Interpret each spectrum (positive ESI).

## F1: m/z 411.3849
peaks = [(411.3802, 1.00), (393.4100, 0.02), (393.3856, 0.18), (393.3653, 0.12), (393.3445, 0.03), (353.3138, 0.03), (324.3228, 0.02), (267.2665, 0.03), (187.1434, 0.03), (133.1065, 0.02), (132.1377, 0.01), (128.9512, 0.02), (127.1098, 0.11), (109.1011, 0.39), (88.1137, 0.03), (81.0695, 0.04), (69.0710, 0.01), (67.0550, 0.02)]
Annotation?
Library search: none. No formula scored well. Fragments with one fitting formula: 109.1011 C8H13+, 81.0695 C6H9+. Elutes at 276 s.

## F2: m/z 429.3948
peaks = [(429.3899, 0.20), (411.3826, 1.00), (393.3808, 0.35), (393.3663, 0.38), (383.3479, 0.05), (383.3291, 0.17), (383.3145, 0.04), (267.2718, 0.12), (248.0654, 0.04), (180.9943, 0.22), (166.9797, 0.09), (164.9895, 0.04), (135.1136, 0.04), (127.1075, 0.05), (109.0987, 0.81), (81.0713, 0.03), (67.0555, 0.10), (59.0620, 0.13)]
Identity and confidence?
Ion formula probably C26H53O4+. Another ion of the same compound would help confirm this. Elutes at 277 s.

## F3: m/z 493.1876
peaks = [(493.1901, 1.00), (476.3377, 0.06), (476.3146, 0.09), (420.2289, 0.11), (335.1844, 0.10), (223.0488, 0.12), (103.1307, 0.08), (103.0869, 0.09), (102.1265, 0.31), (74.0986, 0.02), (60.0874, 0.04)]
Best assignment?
Ion formula probably C25H35O6P2+. A better scan would help confirm this. Elutes at 277 s.

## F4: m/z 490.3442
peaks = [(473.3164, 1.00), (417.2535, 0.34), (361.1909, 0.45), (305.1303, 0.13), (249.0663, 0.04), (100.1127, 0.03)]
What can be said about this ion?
Ion formula probably C29H49NO3P+. Estimated probability 0.64. Elutes at 278 s.
Fragment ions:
  473.3164: C29H46O3P+ (NH3 lost)
  417.2535: C25H38O3P+ (C4H11N lost)
  361.1909: C21H30O3P+
  305.1303: C17H22O3P+
  249.0663: C13H14O3P+
Structure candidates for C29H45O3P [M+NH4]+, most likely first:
  bis(2,4-ditert-butylphenyl) methyl phosphite, COP(Oc1ccc(C(C)(C)C)cc1C(C)(C)C)Oc1ccc(C(C)(C)C)cc1C(C)(C)C (30%)
  CC(C)(C)c1ccc(OP(C)(=O)Oc2ccc(C(C)(C)C)cc2C(C)(C)C)c(C(C)(C)C)c1 (11%)
  none of these (59%)

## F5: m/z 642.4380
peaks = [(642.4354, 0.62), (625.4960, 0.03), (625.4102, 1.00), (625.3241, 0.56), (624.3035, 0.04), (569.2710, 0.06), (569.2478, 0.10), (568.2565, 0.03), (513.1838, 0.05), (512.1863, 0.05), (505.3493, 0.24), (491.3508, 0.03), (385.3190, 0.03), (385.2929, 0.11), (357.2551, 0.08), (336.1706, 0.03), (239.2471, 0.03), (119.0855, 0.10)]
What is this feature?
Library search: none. No formula scored well. Losses from the precursor: NH3 to 625.4102. Fragments with one fitting formula: 119.0855 C9H11+. Elutes at 279 s.

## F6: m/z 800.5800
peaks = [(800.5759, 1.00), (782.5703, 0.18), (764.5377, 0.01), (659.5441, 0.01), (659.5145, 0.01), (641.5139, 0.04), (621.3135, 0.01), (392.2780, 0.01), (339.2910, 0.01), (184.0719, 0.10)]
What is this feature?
A weak lead: PC 36:3;O, C44H82NO9P, [M+H]+. Estimated probability 0.58. Elutes at 280 s.
Fragment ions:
  800.5759: C44H83NO9P+ (precursor)
  782.5703: C44H81NO8P+ (H2O lost)
  659.5145: C41H72O4P+
  184.0719: C9H12O4+•

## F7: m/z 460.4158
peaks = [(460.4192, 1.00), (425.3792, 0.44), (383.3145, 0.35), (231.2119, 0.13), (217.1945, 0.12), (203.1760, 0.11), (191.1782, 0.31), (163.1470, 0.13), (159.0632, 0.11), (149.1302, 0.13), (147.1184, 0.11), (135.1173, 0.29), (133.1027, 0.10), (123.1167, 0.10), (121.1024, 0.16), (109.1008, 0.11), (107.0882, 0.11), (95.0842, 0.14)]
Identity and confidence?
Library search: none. No formula scored well. Losses from the precursor: H2O + NH3 to 425.3792. Fragments with one fitting formula: 135.1173 C10H15+, 123.1167 C9H15+, 109.1008 C8H13+. Elutes at 281 s.

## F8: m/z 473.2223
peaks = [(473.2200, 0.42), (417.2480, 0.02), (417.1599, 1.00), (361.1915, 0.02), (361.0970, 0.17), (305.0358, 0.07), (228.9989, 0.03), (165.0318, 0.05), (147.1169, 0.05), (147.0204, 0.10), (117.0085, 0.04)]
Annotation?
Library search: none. Formula candidates: C18H34N4NaO9+ (85% of fragment height). Losses from the precursor: C4H8 to 417.1599. Elutes at 282 s.

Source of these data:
Sample: method: positive mode QTOF; run type: pooled QC
Project: Metabolomics Workbench ST000680 - GNPS - Functional genomics study on Non Alcoholic fatty liver disease (NAFLD) - part III
Keywords: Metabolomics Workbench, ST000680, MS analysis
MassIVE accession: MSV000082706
